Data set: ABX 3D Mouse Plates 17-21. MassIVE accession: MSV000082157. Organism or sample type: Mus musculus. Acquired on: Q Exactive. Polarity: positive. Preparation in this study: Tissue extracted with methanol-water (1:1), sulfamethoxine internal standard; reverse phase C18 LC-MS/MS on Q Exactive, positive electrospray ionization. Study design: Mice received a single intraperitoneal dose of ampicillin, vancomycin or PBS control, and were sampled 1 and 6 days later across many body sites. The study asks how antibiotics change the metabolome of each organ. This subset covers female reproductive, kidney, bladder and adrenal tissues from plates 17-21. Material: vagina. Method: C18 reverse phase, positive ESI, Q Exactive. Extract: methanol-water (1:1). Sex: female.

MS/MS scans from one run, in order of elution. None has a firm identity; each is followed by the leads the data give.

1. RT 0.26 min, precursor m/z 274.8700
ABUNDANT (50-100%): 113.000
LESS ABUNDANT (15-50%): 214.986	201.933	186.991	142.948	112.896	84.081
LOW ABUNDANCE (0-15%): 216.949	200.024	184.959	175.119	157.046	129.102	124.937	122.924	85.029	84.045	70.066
Low-mass fragments fit 70.066 C4H8N+. No formula scored well. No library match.

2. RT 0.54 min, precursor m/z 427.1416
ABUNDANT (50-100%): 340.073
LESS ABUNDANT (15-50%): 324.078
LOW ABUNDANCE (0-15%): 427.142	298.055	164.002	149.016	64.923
Formula candidates: C23H24ClN2O4+ (score 0.18, explains 92%). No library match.

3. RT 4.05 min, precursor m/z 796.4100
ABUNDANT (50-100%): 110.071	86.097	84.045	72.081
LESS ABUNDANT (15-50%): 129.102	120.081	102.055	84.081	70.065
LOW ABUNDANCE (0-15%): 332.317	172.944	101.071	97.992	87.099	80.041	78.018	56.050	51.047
Low-mass fragments fit 129.102 C6H13N2O+, 120.081 C8H10N+, 110.071 C5H8N3+, 102.055 C4H8NO2+, 101.071 C4H9N2O+, 86.097 C5H12N+, 84.081 C5H10N+, 84.045 C4H6NO+, 72.081 C4H10N+, 70.065 C4H8N+, 56.050 C3H6N+. No formula scored well. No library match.

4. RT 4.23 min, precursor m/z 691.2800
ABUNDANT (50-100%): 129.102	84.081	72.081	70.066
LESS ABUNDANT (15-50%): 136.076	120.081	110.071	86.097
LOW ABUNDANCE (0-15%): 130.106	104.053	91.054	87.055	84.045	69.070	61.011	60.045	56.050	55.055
Low-mass fragments fit 136.076 C8H10NO+, 129.102 C6H13N2O+, 120.081 C8H10N+, 110.071 C5H8N3+, 91.054 C7H7+, 87.055 C3H7N2O+, 86.097 C5H12N+, 84.081 C5H10N+, 84.045 C4H6NO+, 72.081 C4H10N+, 70.066 C4H8N+, 56.050 C3H6N+, 55.055 C4H7+. Formula candidates: C36H43N4O8S+ (score 0.08, explains 91%). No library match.

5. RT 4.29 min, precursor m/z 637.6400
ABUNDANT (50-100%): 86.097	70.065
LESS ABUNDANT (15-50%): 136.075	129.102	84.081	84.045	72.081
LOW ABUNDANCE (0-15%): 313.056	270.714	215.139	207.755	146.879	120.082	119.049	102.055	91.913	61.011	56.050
Low-mass fragments fit 129.102 C6H13N2O+, 120.082 C8H10N+, 102.055 C4H8NO2+, 86.097 C5H12N+, 84.081 C5H10N+, 84.045 C4H6NO+, 72.081 C4H10N+, 70.065 C4H8N+, 56.050 C3H6N+. Formula candidates: C44H81N2+ (score 0.38, explains 46%). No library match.

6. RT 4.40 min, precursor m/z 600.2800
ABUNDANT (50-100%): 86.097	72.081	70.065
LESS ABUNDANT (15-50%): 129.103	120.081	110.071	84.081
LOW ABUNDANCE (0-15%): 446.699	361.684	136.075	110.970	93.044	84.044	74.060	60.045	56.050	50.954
Low-mass fragments fit 129.103 C6H13N2O+, 120.081 C8H10N+, 110.071 C5H8N3+, 93.044 C5H5N2+, 86.097 C5H12N+, 84.081 C5H10N+, 84.044 C4H6NO+, 74.060 C3H8NO+, 72.081 C4H10N+, 70.065 C4H8N+, 60.045 C2H6NO+, 56.050 C3H6N+. No formula scored well. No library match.

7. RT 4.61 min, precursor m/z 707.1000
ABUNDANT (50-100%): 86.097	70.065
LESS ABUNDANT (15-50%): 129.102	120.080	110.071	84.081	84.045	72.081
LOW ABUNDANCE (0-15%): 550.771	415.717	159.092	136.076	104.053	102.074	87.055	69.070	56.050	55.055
Low-mass fragments fit 159.092 C10H11N2+, 136.076 C8H10NO+, 129.102 C6H13N2O+, 110.071 C5H8N3+, 87.055 C3H7N2O+, 86.097 C5H12N+, 84.081 C5H10N+, 84.045 C4H6NO+, 72.081 C4H10N+, 70.065 C4H8N+, 69.070 C5H9+, 56.050 C3H6N+, 55.055 C4H7+. No formula scored well. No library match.

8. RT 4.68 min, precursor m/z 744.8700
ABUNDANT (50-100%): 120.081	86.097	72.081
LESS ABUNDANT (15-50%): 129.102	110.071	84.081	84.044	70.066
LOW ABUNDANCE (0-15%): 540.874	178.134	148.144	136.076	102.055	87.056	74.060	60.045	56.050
Low-mass fragments fit 148.144 C6H18N3O+, 136.076 C8H10NO+, 129.102 C6H13N2O+, 120.081 C8H10N+, 110.071 C5H8N3+, 102.055 C4H8NO2+, 87.056 C3H7N2O+, 86.097 C5H12N+, 84.081 C5H10N+, 84.044 C4H6NO+, 74.060 C3H8NO+, 72.081 C4H10N+, 70.066 C4H8N+, 60.045 C2H6NO+, 56.050 C3H6N+. No formula scored well. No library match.

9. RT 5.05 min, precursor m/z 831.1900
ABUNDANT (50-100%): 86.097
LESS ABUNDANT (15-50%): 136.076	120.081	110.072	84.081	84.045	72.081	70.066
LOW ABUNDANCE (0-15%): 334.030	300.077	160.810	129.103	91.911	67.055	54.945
Low-mass fragments fit 136.076 C8H10NO+, 129.103 C6H13N2O+, 120.081 C8H10N+, 86.097 C5H12N+, 84.081 C5H10N+, 84.045 C4H6NO+, 72.081 C4H10N+, 70.066 C4H8N+. No formula scored well. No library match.

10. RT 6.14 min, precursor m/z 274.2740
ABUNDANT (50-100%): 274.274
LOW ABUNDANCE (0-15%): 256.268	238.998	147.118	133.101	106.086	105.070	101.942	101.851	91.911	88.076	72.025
The ion is C16H36NO2+.

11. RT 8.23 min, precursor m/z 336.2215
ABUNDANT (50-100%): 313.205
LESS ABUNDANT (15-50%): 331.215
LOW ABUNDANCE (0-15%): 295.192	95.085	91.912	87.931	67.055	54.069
Low-mass fragments fit 95.085 C7H11+, 67.055 C5H7+. No formula scored well. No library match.
